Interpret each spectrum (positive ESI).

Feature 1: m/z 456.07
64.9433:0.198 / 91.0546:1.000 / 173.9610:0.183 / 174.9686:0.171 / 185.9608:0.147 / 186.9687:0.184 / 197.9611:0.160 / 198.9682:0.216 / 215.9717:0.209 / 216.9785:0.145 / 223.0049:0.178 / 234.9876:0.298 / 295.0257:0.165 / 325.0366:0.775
Likely inorganic or metal-containing ion. This scan alone may not settle the call. (p = 0.77). RT 1.5 min.

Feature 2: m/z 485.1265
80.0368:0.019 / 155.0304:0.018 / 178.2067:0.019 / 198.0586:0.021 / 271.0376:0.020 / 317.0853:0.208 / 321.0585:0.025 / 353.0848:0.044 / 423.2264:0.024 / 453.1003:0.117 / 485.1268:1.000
Formula: undetermined. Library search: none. RT 1.6 min.

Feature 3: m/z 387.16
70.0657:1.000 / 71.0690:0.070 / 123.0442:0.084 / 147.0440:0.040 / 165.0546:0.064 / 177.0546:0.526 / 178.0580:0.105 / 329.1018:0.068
By mass alone: 123.0442 C7H7O2+, 70.0657 C4H8N+. Formula: undetermined. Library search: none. RT 1.6 min.

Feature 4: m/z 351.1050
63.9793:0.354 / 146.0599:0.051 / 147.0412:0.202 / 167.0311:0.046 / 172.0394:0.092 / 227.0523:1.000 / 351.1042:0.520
Formula: undetermined. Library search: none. RT 1.7 min.

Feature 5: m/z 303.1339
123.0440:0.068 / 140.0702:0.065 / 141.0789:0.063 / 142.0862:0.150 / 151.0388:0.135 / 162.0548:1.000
By mass alone: 151.0388 C8H7O3+, 142.0862 C7H12NO2+, 123.0440 C7H7O2+. Formula: undetermined. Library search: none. RT 1.7 min.

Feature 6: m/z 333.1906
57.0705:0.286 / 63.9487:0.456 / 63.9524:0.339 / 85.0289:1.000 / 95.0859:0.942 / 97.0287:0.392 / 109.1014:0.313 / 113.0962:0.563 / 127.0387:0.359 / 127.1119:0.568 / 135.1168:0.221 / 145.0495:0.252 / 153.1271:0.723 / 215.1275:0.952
By mass alone: 153.1271 C10H17O+, 145.0495 C6H9O4+, 127.1119 C8H15O+, 127.0387 C6H7O3+, 113.0962 C7H13O+, 109.1014 C8H13+, 97.0287 C5H5O2+, 95.0859 C7H11+, 85.0289 C4H5O2+. Formula: undetermined. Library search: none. RT 1.8 min.

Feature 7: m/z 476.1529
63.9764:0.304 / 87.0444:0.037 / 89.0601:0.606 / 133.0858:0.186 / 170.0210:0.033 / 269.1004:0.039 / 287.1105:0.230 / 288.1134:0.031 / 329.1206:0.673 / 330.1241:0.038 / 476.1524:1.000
By mass alone: 89.0601 C4H9O2+, 87.0444 C4H7O2+. Formula: undetermined. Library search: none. RT 1.8 min.

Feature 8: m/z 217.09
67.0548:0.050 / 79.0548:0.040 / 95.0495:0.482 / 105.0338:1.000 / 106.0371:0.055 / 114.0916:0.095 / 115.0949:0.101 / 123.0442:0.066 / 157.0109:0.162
By mass alone: 95.0495 C6H7O+. Formula: undetermined. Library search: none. RT 1.9 min.

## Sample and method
Organism: Euphorbiaceae
MS platform: Q-Exactive Plus
Preparation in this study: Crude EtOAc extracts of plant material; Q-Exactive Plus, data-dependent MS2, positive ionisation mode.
Method: Q-Exactive Plus, ddMS2, positive mode
Material: plant crude extract
Extract: ethyl acetate
Setting: New Caledonia
Study: New Caledonian Euphorbiaceae part1
